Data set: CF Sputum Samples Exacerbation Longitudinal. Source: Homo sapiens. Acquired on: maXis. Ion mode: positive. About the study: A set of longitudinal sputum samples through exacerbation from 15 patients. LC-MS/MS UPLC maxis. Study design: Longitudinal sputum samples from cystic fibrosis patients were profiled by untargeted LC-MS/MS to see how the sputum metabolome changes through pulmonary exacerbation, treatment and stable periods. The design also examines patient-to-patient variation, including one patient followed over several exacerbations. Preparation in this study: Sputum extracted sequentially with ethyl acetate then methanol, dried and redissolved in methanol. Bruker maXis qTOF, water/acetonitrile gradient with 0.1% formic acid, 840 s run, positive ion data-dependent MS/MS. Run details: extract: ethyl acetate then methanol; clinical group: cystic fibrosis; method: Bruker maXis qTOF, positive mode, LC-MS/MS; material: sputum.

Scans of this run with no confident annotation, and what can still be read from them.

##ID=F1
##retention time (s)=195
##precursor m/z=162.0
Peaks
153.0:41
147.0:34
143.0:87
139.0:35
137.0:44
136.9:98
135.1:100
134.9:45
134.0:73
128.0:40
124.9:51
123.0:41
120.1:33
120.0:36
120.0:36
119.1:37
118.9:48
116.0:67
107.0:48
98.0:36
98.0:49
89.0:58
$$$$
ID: Likely inorganic or metal-containing ion. (p = 0.65)

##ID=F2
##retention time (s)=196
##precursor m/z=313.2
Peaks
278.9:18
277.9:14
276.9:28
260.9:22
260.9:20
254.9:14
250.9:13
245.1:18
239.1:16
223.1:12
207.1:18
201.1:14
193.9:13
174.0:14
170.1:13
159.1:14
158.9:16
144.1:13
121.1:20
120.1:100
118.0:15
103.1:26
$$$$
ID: Composition C18H21N2O3+; not identified further. A better scan would help confirm this.

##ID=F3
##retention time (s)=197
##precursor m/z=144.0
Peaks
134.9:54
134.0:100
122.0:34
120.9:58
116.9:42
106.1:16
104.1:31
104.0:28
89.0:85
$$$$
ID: Likely inorganic or metal-containing ion. (p = 0.80)

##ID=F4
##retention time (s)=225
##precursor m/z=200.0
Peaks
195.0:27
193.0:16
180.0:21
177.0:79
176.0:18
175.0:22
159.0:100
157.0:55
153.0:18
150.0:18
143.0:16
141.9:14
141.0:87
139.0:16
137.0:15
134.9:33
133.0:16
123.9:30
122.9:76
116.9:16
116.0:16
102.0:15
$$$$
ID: Likely inorganic or metal-containing ion. (p = 0.80)

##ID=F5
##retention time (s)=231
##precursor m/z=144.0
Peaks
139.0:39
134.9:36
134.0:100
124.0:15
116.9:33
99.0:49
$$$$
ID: Likely inorganic or metal-containing ion. (p = 0.80)

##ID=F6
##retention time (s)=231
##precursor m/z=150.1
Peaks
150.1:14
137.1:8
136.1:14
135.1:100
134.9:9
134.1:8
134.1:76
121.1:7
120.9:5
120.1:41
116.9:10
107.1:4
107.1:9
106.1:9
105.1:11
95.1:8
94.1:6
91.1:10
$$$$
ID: Composition C10H16N+; not identified further.

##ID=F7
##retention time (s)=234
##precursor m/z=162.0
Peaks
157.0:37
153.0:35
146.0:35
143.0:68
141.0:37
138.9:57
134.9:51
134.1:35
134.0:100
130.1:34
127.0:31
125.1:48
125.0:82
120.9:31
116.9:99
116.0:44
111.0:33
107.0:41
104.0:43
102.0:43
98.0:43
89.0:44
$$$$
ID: Likely inorganic or metal-containing ion. (p = 0.80)

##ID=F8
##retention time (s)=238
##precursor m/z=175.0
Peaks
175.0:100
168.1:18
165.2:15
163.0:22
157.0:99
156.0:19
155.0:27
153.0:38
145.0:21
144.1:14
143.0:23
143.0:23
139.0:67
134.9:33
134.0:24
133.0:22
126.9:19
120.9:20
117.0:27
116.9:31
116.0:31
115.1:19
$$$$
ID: Likely inorganic or metal-containing ion. (p = 0.65)

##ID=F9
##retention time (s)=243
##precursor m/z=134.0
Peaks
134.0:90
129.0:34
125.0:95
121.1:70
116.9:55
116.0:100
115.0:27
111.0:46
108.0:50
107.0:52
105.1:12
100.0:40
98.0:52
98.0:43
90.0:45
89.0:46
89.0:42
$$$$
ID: Likely inorganic or metal-containing ion. (p = 0.65)

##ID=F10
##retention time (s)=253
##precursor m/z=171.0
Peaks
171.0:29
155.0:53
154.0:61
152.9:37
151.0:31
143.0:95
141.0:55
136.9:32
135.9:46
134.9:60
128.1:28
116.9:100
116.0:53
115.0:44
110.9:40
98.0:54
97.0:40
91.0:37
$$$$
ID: Likely inorganic or metal-containing ion. (p = 0.65)

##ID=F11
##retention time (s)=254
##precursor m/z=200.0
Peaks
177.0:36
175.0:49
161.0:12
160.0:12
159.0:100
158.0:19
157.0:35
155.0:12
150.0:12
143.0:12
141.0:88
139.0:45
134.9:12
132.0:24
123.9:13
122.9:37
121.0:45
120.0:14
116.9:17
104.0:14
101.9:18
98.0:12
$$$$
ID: Likely inorganic or metal-containing ion. (p = 0.80)

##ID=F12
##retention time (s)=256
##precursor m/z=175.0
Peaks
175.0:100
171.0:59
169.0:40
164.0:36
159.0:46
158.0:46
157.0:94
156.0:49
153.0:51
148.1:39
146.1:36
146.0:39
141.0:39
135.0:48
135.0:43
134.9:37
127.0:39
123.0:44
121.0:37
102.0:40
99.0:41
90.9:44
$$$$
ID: Likely inorganic or metal-containing ion. (p = 0.65)

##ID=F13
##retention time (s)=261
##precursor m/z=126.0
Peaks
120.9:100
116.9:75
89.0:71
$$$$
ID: Likely inorganic or metal-containing ion. (p = 0.80)

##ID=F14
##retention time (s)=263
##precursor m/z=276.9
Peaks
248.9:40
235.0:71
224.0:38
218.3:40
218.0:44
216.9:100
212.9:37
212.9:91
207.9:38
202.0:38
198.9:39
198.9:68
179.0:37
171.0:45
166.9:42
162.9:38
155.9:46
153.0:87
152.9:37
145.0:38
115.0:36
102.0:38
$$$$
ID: Likely inorganic or metal-containing ion. (p = 0.65)

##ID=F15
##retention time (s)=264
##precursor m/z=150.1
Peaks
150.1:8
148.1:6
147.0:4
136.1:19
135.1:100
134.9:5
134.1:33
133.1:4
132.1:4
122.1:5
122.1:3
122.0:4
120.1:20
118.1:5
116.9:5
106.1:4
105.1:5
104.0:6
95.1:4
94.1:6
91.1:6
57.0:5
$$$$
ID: Composition C10H16N+; not identified further. A better scan would help confirm this. (p = 0.97)

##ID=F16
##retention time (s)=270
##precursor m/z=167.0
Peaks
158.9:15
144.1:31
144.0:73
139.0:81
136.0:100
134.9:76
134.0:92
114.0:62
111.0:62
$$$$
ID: Likely inorganic or metal-containing ion. (p = 0.65)

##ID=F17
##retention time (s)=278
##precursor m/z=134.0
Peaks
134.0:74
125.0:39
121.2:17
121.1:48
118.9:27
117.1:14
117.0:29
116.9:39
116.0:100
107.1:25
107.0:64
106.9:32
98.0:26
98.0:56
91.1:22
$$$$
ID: Likely inorganic or metal-containing ion. A better scan would help confirm this. (p = 0.60)

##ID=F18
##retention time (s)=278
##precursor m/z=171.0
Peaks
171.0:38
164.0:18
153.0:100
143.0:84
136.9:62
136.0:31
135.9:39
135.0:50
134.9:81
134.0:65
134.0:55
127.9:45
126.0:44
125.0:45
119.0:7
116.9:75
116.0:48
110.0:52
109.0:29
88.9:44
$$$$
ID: Likely inorganic or metal-containing ion. (p = 0.65)

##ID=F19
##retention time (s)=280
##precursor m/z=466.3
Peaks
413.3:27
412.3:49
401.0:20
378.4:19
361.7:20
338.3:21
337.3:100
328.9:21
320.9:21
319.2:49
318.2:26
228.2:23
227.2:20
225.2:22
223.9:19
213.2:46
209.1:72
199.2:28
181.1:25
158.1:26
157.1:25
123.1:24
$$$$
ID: Composition C26H44NO6+; not identified further.

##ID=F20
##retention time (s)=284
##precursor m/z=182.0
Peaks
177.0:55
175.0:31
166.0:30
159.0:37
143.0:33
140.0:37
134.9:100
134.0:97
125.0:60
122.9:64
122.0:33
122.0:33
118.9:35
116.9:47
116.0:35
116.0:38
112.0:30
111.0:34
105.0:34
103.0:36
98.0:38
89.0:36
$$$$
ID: Likely inorganic or metal-containing ion. (p = 0.65)

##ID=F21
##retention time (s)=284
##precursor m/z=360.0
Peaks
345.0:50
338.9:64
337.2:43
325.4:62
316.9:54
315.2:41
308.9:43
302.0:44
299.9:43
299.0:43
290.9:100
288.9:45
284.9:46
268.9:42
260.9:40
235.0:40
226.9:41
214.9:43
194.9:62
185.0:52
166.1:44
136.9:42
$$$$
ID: Likely inorganic or metal-containing ion. (p = 0.65)

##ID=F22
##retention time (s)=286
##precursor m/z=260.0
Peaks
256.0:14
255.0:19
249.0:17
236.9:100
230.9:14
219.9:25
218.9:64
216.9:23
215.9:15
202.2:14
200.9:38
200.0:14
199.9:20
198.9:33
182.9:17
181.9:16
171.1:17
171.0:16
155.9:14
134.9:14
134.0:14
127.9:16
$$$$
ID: Likely inorganic or metal-containing ion. (p = 0.65)
